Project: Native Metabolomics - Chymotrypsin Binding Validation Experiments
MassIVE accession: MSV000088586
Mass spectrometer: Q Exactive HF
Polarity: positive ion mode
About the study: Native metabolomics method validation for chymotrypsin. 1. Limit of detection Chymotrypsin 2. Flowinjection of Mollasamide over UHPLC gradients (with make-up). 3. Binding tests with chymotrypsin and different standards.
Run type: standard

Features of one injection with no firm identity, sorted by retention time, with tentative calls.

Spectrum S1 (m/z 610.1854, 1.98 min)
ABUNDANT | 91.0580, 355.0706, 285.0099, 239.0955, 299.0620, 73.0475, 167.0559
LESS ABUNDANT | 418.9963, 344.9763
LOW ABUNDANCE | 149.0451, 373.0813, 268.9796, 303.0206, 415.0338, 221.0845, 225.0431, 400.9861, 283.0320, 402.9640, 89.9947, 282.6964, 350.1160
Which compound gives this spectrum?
Likely siloxane background ion.

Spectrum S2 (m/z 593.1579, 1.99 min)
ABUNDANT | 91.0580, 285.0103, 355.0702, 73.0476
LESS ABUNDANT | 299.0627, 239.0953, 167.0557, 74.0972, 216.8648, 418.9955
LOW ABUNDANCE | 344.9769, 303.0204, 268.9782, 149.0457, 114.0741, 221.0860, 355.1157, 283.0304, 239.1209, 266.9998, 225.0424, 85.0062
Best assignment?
Likely siloxane background ion.

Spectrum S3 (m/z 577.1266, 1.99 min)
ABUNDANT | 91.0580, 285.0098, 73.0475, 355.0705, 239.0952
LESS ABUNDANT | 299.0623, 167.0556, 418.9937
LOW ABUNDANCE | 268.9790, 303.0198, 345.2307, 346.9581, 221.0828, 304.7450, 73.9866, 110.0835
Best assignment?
Likely siloxane background ion.

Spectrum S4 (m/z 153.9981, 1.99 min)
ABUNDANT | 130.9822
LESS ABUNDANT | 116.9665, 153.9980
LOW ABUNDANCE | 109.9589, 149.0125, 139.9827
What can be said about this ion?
Likely inorganic or metal-containing ion.

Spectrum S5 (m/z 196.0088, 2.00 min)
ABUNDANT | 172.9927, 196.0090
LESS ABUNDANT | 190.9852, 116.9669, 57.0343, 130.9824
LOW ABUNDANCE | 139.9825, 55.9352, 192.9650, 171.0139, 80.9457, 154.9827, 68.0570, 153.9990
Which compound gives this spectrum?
Likely inorganic or metal-containing ion.

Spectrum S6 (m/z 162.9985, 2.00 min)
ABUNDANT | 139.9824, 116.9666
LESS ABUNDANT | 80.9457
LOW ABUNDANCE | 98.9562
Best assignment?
Likely inorganic or metal-containing ion.

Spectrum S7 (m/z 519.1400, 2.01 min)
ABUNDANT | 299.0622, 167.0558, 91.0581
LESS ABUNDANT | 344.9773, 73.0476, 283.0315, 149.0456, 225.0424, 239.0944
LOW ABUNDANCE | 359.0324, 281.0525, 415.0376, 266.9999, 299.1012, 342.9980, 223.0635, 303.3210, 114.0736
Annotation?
Likely siloxane background ion.

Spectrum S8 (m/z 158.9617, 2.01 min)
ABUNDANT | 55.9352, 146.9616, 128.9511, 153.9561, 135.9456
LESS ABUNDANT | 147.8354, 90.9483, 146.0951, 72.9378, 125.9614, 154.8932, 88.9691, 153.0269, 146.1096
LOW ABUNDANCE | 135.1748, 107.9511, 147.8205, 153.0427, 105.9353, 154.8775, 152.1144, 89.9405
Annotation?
Likely inorganic or metal-containing ion.

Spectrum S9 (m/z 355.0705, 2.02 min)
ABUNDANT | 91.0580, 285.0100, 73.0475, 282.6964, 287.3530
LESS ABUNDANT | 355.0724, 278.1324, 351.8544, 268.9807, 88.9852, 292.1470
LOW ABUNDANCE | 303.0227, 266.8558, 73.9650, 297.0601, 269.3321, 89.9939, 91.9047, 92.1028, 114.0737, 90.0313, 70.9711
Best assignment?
Likely siloxane background ion.

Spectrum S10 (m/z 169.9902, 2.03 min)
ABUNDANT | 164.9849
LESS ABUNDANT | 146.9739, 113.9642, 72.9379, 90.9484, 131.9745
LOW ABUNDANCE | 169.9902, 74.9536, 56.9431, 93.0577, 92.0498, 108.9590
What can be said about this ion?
Likely inorganic or metal-containing ion.

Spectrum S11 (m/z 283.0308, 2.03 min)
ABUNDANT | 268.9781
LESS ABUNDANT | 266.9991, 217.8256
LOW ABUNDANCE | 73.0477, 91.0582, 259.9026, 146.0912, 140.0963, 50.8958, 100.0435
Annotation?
Likely inorganic or metal-containing ion.

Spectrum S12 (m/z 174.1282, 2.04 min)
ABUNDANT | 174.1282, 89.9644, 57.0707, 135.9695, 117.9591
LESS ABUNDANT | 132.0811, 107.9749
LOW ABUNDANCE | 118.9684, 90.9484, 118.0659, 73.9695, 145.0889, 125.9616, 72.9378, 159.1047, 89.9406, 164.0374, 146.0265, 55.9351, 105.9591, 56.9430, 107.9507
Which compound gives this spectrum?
Ion formula C12H16N+; adduct and structure open.

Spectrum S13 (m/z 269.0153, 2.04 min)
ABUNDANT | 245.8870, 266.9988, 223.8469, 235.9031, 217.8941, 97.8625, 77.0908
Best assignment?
Likely inorganic or metal-containing ion.

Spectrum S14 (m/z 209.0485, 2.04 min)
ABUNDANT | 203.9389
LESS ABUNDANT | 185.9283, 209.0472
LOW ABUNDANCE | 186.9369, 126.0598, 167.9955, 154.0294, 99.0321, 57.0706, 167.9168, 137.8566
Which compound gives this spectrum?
Likely inorganic or metal-containing ion. A better scan would help confirm this.

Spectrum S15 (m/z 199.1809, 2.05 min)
ABUNDANT | 74.0972 [C4H12N+ (loss of C7H11NO)], 199.1813 [C11H23N2O+ precursor], 100.0764 [C5H10NO+ (loss of C6H13N)]
LESS ABUNDANT | 175.9886, 194.9440
LOW ABUNDANCE | 83.0861 [C6H11+ (loss of C5H12N2O)], 193.9473, 72.0453 [C3H6NO+ (loss of C8H17N)], 174.9898, 156.0113, 155.0144, 126.1213, 97.1225, 76.9303
Which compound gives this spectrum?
C11H23N2O+; most likely C11H22N2O as [M+H]+. No structure assigned. A better scan would help confirm this.
Candidates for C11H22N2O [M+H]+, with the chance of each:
  3-cyclohexyl-1,1-diethylurea, CCN(CC)C(=O)NC1CCCCC1: 0.25
  none of these: 0.75

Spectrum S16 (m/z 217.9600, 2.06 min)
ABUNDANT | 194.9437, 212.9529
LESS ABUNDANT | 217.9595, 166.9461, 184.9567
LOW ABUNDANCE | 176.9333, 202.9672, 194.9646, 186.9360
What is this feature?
Likely inorganic or metal-containing ion.

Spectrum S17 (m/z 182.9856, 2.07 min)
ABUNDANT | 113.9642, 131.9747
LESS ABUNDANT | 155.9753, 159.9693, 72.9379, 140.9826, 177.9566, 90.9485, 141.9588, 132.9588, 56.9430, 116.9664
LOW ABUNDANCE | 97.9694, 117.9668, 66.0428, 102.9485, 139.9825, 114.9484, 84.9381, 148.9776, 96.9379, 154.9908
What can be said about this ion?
Likely inorganic or metal-containing ion.

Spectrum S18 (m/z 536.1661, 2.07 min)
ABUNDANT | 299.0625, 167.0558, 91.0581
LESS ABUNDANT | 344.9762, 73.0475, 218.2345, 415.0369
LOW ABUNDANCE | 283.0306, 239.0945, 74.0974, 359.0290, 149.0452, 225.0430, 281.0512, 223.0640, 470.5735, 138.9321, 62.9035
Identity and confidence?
Likely siloxane background ion.

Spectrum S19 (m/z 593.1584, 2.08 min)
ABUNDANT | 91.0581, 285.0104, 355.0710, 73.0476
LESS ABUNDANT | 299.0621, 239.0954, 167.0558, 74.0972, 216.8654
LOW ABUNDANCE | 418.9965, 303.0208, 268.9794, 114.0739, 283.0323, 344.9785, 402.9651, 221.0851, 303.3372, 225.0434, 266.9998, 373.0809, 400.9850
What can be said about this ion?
Likely siloxane background ion.

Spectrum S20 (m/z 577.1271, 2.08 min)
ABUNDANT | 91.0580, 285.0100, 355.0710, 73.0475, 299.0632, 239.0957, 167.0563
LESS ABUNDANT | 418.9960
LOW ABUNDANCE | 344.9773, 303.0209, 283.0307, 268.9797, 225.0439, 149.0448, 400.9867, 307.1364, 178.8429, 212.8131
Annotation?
Likely siloxane background ion.

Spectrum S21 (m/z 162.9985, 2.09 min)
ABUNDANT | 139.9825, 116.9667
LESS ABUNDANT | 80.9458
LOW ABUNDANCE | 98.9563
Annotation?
Likely inorganic or metal-containing ion.

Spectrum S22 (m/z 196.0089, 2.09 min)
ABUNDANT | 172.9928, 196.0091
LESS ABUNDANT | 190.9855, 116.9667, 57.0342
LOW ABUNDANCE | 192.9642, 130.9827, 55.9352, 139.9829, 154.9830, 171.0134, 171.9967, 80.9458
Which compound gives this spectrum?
Likely inorganic or metal-containing ion.
